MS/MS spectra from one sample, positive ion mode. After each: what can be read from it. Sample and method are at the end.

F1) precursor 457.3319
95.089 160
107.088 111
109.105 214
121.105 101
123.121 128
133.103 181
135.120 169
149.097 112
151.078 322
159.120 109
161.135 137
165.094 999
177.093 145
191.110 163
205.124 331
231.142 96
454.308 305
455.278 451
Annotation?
Ion formula probably C29H45O4+. This scan alone may not settle the call. Retention 416 s.

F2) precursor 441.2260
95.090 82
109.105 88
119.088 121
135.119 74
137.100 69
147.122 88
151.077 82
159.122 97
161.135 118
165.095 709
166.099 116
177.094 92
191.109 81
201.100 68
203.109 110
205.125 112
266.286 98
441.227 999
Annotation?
Composition C24H34NaO6+; not identified further. This scan alone may not settle the call. Retention 419 s.

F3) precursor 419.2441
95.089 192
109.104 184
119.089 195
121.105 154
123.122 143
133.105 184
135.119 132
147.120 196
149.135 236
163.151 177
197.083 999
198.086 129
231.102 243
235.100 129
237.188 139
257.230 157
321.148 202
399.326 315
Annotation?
Ion formula probably C24H35O6+. This scan alone may not settle the call. Much of the strong signal is not assigned to this ion. Retention 420 s.

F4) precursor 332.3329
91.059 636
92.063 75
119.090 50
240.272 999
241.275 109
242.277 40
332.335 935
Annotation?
Likely Benzyl-dimethyl-tetradecylammonium, CCCCCCCCCCCCCC[N+](C)(C)Cc1ccccc1 or a close isomer (C23H42N, [M]+). Class: Benzene and substituted derivatives. This scan alone may not settle the call. Retention 422 s.
Peak formulas, by exact mass: 332.335 = C23H42N+ (precursor) | 240.272 = C16H34N+ (C7H8 lost)
Possible structures for C23H42N [M]+ (probability): 0.89 Benzyl-dimethyl-tetradecylammonium, CCCCCCCCCCCCCC[N+](C)(C)Cc1ccccc1 | 0.11 other

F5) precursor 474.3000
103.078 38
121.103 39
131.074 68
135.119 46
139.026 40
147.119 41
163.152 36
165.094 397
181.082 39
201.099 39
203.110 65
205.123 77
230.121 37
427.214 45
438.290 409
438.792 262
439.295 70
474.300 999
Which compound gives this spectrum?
Formula: undetermined. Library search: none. Retention 425 s.

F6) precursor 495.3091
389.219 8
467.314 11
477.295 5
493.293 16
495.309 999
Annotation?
Ion formula probably C26H43N2O7+. This scan alone may not settle the call. Retention 433 s.

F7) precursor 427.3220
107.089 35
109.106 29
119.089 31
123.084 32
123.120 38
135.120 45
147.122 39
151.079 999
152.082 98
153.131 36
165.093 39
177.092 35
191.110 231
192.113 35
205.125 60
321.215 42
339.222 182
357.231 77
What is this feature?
Ion formula probably C28H43O3+. Much of the strong signal is not assigned to this ion. Retention 434 s.

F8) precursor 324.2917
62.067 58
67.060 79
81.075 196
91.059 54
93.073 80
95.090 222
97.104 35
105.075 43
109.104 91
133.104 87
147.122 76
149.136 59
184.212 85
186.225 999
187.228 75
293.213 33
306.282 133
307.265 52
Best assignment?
Composition C20H38NO2+; not identified further. Much of the strong signal is not assigned to this ion. Retention 441 s.

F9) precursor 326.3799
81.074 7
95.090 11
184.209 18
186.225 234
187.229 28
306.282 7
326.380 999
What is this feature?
[M]+ of C22H48N; a weak lead is Didecyl-dimethylammonium, CCCCCCCCCC[N+](C)(C)CCCCCCCCCC or something close to it. Class: Organonitrogen compounds. This scan alone may not settle the call. Retention 444 s.
Peak formulas, by exact mass: 326.380 = C22H48N+ (precursor) | 186.225 = C12H28N+
Possible structures for C22H48N [M]+ (probability): 0.27 Didecyl-dimethylammonium, CCCCCCCCCC[N+](C)(C)CCCCCCCCCC | 0.73 other

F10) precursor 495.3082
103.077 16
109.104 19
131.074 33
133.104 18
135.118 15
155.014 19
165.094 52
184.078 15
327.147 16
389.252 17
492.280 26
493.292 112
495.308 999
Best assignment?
Formula: undetermined. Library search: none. Retention 445 s.

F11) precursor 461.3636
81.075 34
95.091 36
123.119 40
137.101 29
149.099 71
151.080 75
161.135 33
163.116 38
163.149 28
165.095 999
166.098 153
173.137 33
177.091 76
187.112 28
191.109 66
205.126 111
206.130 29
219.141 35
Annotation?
Composition C29H49O4+; not identified further. This scan alone may not settle the call. Much of the strong signal is not assigned to this ion. Retention 448 s.

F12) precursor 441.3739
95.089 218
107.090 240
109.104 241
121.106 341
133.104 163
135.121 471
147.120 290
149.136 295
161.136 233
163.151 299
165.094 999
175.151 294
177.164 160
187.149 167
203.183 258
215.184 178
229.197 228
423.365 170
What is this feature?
Composition C30H49O2+; not identified further. This scan alone may not settle the call. Much of the strong signal is not assigned to this ion. Retention 456 s.

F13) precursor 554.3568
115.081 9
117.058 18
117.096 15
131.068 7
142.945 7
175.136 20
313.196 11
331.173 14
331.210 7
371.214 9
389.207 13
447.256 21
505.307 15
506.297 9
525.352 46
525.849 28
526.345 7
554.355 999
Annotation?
Formula: undetermined. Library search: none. Retention 458 s.

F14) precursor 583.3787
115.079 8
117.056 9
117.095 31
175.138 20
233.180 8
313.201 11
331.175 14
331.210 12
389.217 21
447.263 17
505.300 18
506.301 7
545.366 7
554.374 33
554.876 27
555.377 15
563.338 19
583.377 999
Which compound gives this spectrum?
Formula: undetermined. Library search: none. Retention 466 s.

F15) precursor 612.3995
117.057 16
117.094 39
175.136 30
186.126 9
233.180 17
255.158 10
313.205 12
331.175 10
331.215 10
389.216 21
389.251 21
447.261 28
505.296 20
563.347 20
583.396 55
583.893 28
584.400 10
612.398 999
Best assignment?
Formula: undetermined. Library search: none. Retention 474 s.

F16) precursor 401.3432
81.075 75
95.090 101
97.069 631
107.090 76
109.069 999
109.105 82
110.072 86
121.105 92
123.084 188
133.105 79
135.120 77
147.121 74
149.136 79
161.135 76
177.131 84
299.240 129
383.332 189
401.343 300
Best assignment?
Likely formula C27H44O2 ([M+H]+, ion C27H45O2+). Much of the strong signal is not assigned to this ion. Retention 483 s.

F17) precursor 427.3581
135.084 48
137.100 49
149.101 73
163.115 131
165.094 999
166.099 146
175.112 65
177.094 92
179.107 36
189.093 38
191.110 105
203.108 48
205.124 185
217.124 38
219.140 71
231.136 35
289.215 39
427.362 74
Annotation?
Likely formula C29H46O2 ([M+H]+, ion C29H47O2+). This scan alone may not settle the call. Retention 485 s.
Peak formulas, by exact mass: 427.362 = C29H47O2+ (precursor) | 219.140 = C14H19O2+ | 205.124 = C13H17O2+ | 203.108 = C13H15O2+ | 177.094 = C11H13O2+ | 165.094 = C10H13O2+

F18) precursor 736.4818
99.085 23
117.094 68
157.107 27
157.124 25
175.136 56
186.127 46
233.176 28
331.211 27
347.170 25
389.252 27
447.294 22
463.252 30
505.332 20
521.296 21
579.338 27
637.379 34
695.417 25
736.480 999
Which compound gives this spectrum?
Formula: undetermined. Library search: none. Retention 488 s.

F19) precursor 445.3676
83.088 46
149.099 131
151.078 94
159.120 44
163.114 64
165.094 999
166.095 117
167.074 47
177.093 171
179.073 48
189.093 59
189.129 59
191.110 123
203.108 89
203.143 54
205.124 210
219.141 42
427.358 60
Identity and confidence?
Likely formula C29H48O3 ([M+H]+, ion C29H49O3+). This scan alone may not settle the call. Retention 495 s.
Peak formulas, by exact mass: 219.141 = C14H19O2+ | 205.124 = C13H17O2+ | 189.129 = C13H17O+ | 189.093 = C12H13O2+ | 179.073 = C10H11O3+ | 177.093 = C11H13O2+ | 165.094 = C10H13O2+ | 163.114 = C11H15O+

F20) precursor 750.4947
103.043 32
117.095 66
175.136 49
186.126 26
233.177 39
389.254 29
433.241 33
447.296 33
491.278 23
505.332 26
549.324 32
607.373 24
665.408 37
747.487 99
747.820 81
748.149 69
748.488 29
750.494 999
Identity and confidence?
Formula: undetermined. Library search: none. Retention 516 s.

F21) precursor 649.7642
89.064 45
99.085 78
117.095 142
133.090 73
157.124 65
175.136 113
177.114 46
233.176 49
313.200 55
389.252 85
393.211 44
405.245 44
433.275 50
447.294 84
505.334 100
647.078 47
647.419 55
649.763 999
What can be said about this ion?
Formula: undetermined. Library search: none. Retention 543 s.

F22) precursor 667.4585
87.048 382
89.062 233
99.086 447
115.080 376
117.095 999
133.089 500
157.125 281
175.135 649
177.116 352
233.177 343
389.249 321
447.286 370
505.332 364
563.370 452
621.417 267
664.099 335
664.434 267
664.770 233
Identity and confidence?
Formula: undetermined. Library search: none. Retention 554 s.

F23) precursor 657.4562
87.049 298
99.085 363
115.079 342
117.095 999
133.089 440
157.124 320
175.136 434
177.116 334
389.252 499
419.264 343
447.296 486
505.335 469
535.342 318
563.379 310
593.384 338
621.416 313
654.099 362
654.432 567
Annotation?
Ion formula probably C34H66NaO10+. This spectrum alone may not be enough to confirm it. Retention 569 s.

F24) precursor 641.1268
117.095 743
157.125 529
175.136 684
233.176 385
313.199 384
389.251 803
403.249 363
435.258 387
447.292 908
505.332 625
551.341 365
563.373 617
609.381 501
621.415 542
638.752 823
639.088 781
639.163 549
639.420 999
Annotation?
Formula: undetermined. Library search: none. Retention 574 s.

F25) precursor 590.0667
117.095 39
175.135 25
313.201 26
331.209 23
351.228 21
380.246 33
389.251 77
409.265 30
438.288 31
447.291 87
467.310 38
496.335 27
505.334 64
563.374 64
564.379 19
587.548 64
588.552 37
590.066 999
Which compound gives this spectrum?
Reads as inorganic or metal-containing ion. This scan alone may not settle the call. Retention 603 s.

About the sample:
Sample origin: Mus musculus
Acquired on: impact
This injection: method: LC-MS C18 positive ESI, maXis Impact; latitude and longitude as deposited: 32.84 N, 117.26 W; infection phase: pre; material: feces; health: healthy; time: day 0 post-infection; treatment: uninfected control; extract: 50% methanol
